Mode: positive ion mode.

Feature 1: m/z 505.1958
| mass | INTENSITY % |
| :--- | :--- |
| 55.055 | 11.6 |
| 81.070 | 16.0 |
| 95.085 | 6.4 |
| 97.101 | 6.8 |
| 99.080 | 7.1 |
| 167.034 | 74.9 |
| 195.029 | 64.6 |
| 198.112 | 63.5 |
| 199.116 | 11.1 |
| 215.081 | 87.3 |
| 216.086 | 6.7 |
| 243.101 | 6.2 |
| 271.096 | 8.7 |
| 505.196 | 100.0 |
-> Small ions: 99.080 C6H11O+, 97.101 C7H13+, 95.085 C7H11+, 81.070 C6H9+, 55.055 C4H7+. Formula candidates: C28H29N2O7+ (score 0.37, explains 96%). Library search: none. Observed at 3.9 min.

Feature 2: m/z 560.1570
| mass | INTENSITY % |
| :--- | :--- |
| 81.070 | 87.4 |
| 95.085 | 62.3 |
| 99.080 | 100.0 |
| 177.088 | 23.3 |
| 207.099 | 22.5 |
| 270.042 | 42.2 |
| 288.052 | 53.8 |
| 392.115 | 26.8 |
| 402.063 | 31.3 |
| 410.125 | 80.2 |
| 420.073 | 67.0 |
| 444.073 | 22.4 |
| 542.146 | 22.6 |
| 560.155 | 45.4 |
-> Neutral losses: H2O to 542.146. Small ions: 99.080 C6H11O+, 95.085 C7H11+, 81.070 C6H9+. Formula: undetermined. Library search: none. Observed at 4.0 min.

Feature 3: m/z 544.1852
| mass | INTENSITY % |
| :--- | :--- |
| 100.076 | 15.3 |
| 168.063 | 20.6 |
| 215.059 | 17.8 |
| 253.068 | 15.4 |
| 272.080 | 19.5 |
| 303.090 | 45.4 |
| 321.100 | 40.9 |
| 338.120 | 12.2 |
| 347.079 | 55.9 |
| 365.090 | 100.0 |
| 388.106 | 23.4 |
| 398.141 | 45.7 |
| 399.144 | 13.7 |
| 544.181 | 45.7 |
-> Small ions: 100.076 C5H10NO+. Formula: undetermined. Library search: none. Observed at 3.9 min.

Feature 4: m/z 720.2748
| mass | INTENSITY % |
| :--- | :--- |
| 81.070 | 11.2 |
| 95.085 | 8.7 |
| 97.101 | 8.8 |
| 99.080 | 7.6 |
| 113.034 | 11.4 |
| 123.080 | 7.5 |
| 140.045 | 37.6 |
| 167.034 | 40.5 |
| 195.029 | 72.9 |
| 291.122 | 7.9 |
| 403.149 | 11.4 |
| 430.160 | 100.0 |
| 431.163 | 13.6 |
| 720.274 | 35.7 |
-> Small ions: 140.045 C5H6N3O2+, 123.080 C8H11O+, 113.034 C4H5N2O2+, 99.080 C6H11O+, 97.101 C7H13+, 95.085 C7H11+, 81.070 C6H9+. Formula candidates: C37H42N3O12+ (score 0.16, explains 100%). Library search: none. Observed at 4.0 min.

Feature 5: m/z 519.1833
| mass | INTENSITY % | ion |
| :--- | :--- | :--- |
| 191.032 | 4.0 | C8H8NaO4+ |
| 198.112 | 6.9 |  |
| 315.120 | 54.2 | C16H20NaO5+ |
| 316.123 | 4.1 |  |
| 519.183 | 100.0 | C24H32NaO11+ (precursor) |
-> Tentative composition C24H32NaO11+. Observed at 4.0 min.

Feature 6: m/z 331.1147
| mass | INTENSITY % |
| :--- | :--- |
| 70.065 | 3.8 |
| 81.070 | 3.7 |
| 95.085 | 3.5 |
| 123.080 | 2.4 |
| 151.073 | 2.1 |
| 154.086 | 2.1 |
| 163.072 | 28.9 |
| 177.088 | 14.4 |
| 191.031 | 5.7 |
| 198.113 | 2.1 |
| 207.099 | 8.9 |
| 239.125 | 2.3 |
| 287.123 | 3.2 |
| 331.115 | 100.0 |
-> Small ions: 154.086 C8H12NO2+, 123.080 C8H11O+, 95.085 C7H11+, 81.070 C6H9+, 70.065 C4H8N+. Formula: undetermined. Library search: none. Observed at 3.8 min.

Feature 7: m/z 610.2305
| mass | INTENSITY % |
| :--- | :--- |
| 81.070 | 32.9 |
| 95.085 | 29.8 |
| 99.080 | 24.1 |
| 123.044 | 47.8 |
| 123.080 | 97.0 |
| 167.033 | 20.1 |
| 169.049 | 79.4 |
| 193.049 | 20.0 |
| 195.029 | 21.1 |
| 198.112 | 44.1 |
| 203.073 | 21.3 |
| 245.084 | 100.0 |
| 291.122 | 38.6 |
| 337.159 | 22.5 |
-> Small ions: 169.049 C8H9O4+, 123.080 C8H11O+, 123.044 C7H7O2+, 99.080 C6H11O+, 95.085 C7H11+, 81.070 C6H9+. Formula: undetermined. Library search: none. Observed at 3.9 min.

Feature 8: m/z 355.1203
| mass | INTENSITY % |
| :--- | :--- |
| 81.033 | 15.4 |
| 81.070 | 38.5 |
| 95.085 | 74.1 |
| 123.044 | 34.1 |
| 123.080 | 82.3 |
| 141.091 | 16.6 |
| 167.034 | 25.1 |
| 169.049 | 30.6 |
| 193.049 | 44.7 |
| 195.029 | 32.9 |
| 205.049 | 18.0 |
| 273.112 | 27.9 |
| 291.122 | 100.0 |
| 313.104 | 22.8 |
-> Likely calcium adduct ion: CaC11H27N2O6S+. Observed at 3.6 min.

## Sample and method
Species: Alternaria
Acquired on: Q Exactive
Study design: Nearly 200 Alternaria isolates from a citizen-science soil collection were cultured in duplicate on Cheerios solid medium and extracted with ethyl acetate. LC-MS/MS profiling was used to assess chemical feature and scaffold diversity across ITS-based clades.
Run details: extract: ethyl acetate; time: 3 weeks; method: C18 reverse phase, positive ESI, Q Exactive; material: fungal culture extract
Dataset: Chemical and Genetic Fungal Diversity
